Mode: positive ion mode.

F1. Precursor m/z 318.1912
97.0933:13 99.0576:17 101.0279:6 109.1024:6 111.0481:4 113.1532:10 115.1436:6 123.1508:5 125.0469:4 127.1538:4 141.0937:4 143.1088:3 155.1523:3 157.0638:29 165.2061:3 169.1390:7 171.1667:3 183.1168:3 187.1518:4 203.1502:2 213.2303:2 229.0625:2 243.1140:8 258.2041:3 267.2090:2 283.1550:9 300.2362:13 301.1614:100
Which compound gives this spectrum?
Ion formula probably C15H28NO6+. This scan alone may not settle the call. RT 754 s.

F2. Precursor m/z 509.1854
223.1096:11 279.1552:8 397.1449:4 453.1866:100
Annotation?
Formula candidates: C17H34KN4O11+ (95% of fragment height). RT 739 s.

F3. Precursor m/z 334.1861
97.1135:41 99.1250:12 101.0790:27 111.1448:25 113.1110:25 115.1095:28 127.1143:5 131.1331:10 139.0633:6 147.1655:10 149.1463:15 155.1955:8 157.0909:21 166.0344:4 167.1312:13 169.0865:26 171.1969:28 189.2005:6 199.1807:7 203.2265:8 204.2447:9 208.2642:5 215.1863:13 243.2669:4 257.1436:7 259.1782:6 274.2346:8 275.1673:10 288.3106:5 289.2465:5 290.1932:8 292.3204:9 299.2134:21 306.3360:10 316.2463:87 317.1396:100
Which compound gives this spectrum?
The ion is C15H28NO7+. This scan alone may not settle the call. RT 725 s.

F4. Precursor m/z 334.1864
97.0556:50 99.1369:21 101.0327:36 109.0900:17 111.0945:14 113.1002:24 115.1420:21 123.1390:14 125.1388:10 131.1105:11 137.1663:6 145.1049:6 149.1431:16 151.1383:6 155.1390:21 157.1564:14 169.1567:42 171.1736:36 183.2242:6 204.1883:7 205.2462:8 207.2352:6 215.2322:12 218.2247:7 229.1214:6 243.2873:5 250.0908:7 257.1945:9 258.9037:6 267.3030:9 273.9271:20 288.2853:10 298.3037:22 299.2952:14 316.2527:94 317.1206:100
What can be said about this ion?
The ion is C15H28NO7+. This scan alone may not settle the call. RT 751 s.

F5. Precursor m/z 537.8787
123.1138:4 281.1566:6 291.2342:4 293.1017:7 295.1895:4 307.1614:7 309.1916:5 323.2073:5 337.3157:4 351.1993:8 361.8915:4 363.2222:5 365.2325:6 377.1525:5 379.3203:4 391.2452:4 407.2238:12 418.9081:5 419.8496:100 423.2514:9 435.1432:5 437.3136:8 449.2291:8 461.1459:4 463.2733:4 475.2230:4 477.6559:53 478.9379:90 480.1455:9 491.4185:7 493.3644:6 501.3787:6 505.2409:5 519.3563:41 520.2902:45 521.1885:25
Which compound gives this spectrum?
Reads as inorganic or metal-containing ion. This scan alone may not settle the call. RT 733 s.

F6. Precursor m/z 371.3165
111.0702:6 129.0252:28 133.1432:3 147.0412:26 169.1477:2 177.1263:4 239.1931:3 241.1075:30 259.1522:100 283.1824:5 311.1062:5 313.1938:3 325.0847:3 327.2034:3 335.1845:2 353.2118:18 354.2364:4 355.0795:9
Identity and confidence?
The ion is C22H43O4+. This scan alone may not settle the call. Some main peaks are unassigned, so the spectrum may be mixed. RT 727 s.

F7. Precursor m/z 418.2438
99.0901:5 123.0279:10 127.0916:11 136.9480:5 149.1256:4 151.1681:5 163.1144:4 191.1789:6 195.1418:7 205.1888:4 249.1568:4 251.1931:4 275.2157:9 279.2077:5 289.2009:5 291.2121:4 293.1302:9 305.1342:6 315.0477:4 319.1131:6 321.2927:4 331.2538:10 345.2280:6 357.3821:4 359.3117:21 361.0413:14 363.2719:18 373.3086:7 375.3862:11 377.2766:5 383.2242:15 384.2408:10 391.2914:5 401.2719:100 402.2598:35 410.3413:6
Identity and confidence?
Ion formula probably C20H36NO8+. This scan alone may not settle the call. Some main peaks are unassigned, so the spectrum may be mixed. RT 722 s.

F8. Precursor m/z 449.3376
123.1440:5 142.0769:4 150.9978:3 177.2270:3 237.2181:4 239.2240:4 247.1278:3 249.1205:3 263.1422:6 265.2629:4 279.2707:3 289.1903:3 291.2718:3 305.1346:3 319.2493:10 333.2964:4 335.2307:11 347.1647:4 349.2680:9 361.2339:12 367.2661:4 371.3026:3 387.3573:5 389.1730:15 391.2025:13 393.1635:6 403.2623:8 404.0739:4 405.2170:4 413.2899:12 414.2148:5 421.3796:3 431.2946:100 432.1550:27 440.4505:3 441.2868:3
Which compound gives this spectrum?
Ion formula probably C26H45N2O4+. This scan alone may not settle the call. RT 734 s.

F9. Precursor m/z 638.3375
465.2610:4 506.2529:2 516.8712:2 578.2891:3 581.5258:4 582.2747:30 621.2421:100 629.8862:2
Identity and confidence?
Losses from the precursor: C4H8 to 582.2747. Ion formula probably C33H54NO7P2+. Another ion of the same compound would help confirm this. Some main peaks are unassigned, so the spectrum may be mixed. RT 747 s.

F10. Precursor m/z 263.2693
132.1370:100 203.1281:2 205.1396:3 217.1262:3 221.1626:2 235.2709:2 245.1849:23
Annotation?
Ion formula probably C14H35N2O2+. This scan alone may not settle the call. RT 722 s.

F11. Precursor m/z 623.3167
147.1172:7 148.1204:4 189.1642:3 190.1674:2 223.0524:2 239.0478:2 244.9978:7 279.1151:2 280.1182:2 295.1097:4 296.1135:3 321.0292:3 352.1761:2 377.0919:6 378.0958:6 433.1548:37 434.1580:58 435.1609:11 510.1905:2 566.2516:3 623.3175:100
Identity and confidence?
Ion formula probably C33H51O7P2+. What was isolated is the M+2 isotope of that ion. RT 737 s.

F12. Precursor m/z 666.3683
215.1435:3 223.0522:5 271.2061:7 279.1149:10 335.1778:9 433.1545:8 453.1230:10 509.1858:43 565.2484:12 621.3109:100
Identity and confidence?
Losses from the precursor: C2H7N to 621.3109. Formula candidates: C35H58NO7P2+ (100% of fragment height). RT 745 s.

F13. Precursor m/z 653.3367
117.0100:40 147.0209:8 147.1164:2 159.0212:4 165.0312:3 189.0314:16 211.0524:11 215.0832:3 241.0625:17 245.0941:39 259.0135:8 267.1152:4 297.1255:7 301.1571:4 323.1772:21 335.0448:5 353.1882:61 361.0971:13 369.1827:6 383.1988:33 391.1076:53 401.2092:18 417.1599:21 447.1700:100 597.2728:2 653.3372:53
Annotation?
Peaks explained: 447.1700 C20H33O7P2+, 391.1076 C16H25O7P2+, 353.1882 C19H30O4P+. Ion formula probably C34H55O8P2+. RT 742 s.

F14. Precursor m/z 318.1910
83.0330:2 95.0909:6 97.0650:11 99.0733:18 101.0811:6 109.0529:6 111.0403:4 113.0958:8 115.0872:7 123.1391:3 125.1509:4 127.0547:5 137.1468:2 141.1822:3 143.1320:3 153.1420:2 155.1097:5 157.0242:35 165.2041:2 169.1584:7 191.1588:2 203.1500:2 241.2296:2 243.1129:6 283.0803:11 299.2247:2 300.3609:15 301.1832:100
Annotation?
The ion is C15H28NO6+. This scan alone may not settle the call. Some main peaks are unassigned, so the spectrum may be mixed. RT 725 s.

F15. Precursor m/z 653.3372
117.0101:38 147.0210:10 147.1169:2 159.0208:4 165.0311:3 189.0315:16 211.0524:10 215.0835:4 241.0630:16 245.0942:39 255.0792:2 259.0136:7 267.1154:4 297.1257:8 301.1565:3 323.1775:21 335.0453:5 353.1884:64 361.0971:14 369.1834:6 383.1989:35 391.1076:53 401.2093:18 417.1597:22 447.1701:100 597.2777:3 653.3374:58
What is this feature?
Assigned ions: 447.1701 C20H33O7P2+, 391.1076 C16H25O7P2+, 353.1884 C19H30O4P+, 245.0942 C11H18O4P+. Ion formula probably C34H55O8P2+. RT 714 s.

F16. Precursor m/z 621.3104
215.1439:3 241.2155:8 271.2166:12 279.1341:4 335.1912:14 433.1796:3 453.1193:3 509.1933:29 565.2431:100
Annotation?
The ion is C33H51O7P2+. This scan alone may not settle the call. RT 741 s.

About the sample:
Organism or sample type: Homo sapiens
Acquired on: LTQ Velos ETD
Study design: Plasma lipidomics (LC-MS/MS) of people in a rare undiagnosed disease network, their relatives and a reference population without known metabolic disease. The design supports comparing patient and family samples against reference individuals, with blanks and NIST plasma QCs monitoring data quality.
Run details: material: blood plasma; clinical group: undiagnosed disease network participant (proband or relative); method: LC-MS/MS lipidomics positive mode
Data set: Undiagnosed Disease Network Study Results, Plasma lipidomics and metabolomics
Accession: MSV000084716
